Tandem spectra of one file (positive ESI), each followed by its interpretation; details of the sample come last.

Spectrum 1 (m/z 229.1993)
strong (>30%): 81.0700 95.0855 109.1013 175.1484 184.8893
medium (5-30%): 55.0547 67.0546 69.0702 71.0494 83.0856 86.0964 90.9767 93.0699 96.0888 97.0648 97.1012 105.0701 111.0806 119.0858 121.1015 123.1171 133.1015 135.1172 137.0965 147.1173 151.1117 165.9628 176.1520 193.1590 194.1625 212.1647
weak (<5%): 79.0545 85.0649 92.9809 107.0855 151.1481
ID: The ion is C13H26NO2+. Class: Fatty Acyls. What was isolated is the M+1 isotope of that ion. It comes off at 6.9 min.

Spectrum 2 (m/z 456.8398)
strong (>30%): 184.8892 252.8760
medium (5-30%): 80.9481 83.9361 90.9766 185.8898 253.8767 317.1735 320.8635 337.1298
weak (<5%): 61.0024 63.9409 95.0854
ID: Likely inorganic or metal-containing ion. It comes off at 6.8 min.

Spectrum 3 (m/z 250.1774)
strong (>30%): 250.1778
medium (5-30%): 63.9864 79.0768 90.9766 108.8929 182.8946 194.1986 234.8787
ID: Best ion formula, uncertain: C13H25NNaO2+. This ion alone may not settle the call. It comes off at 6.6 min.

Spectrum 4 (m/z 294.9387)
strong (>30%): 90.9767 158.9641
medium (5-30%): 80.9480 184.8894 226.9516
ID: Likely inorganic or metal-containing ion. It comes off at 6.7 min.

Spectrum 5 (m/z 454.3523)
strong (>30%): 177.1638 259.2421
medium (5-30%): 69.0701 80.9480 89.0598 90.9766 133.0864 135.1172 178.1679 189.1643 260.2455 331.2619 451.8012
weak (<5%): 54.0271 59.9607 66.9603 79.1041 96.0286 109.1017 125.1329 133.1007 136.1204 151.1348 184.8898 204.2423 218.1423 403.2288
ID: Best ion formula, uncertain: C26H48NO5+. It comes off at 6.7 min.
Structure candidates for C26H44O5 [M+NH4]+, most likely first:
CC(C)C1CCC2C(=CCC3C(C)(C(=O)OCCOCCOCCO)CCCC23C)C1 (in silico): 0.11
not listed: 0.89
Peaks:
69.0701 C5H9+
125.1329 C9H17+
135.1172 C10H15+
177.1638 C13H21+
189.1643 C14H21+
259.2421 C19H31+

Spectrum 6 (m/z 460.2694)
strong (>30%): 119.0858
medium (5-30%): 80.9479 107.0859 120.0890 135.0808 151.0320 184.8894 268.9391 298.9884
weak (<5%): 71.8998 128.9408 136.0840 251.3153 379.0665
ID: By mass alone: 135.0808 C9H11O+, 119.0858 C9H11+, 107.0859 C8H11+. It comes off at 6.8 min.

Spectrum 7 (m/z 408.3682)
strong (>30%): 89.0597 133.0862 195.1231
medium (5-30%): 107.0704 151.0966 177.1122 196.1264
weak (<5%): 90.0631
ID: Tentatively 2-[2-[2-(2-tetradecoxyethoxy)ethoxy]ethoxy]ethanol, CCCCCCCCCCCCCCOCCOCCOCCOCCO or a related isomer (C22H46O5, [M+NH4]+). It comes off at 6.6 min.
Structure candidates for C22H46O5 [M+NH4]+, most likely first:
2-[2-[2-(2-tetradecoxyethoxy)ethoxy]ethoxy]ethanol, CCCCCCCCCCCCCCOCCOCCOCCOCCO: 0.64
not listed: 0.36
Peaks:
107.0704 C4H11O3+
151.0966 C6H15O4+
195.1231 C8H19O5+

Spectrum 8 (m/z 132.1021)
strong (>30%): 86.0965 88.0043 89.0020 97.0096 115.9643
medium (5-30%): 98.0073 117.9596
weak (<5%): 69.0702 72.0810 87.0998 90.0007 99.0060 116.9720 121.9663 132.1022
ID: Tentatively Leucine, CC(C)CC(N)C(=O)O or a related isomer (C6H13NO2, [M+H]+). Some main peaks are unassigned, so the spectrum may be mixed. It comes off at 6.9 min.

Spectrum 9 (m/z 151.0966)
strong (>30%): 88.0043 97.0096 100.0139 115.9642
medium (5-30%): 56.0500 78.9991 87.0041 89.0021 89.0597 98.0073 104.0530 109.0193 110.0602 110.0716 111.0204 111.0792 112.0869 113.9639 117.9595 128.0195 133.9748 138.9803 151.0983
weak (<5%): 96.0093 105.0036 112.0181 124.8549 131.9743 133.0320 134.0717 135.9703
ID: Best ion formula, uncertain: C6H15O4+. Some main peaks are unassigned, so the spectrum may be mixed. It comes off at 6.6 min.

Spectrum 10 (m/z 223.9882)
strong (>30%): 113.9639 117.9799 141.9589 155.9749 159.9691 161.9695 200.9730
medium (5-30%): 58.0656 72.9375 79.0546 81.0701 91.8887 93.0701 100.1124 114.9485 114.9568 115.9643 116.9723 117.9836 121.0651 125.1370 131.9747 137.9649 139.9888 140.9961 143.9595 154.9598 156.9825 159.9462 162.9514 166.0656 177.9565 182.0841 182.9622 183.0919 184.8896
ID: Likely inorganic or metal-containing ion. It comes off at 6.6 min.

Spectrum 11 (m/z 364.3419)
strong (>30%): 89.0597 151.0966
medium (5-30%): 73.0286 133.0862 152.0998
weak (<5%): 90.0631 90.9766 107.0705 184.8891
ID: Tentatively 2-[2-(2-tetradecoxyethoxy)ethoxy]ethanol, CCCCCCCCCCCCCCOCCOCCOCCO or a related isomer (C20H42O4, [M+NH4]+). Class: Organooxygen compounds. It comes off at 6.6 min.
Structure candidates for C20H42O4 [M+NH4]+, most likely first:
2-[2-(2-tetradecoxyethoxy)ethoxy]ethanol, CCCCCCCCCCCCCCOCCOCCOCCO: 0.52
2-[2-(2-tetradecan-2-yloxyethoxy)ethoxy]ethanol, CCCCCCCCCCCCC(C)OCCOCCOCCO: 0.05
not listed: 0.43
Peaks:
73.0286 C3H5O2+
107.0705 C4H11O3+
151.0966 C6H15O4+

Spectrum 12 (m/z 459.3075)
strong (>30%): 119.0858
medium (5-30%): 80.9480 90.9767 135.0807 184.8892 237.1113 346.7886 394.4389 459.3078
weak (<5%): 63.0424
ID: C26H44NaO5+; most likely C26H44O5 as [M+Na]+. No structure assigned. This ion alone may not settle the call. It comes off at 6.7 min.
Peaks:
119.0858 C9H11+
135.0807 C9H11O+
459.3078 precursor

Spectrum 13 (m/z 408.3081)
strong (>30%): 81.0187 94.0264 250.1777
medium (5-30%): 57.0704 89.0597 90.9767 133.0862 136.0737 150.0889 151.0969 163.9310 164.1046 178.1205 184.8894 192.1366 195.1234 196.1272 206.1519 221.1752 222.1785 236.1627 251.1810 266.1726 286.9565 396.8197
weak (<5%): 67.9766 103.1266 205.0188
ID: By mass alone: 151.0969 C6H15O4+, 133.0862 C6H13O3+, 89.0597 C4H9O2+, 57.0704 C4H9+. It comes off at 6.9 min.

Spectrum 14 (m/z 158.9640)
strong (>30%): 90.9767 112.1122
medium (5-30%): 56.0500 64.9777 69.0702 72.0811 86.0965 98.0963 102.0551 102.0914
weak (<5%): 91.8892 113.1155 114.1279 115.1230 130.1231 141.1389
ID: No confident match or formula. It comes off at 6.7 min.

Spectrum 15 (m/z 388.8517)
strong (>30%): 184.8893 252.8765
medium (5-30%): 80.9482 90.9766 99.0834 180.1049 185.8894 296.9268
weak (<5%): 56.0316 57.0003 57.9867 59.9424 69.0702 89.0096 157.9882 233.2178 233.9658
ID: Likely inorganic or metal-containing ion. It comes off at 6.6 min.

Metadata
Sample origin: Bacteroides massiliensis
Mass spectrometer: Q Exactive
Preparation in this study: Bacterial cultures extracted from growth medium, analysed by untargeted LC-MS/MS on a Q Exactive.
This injection: time: 72 h; treatment: no bile acids (control); strain: G000312445 | Phocaeicola massiliensis B84634 = Timone 84634 = DSM 17679 = JCM 13223; material: bacterial culture
Data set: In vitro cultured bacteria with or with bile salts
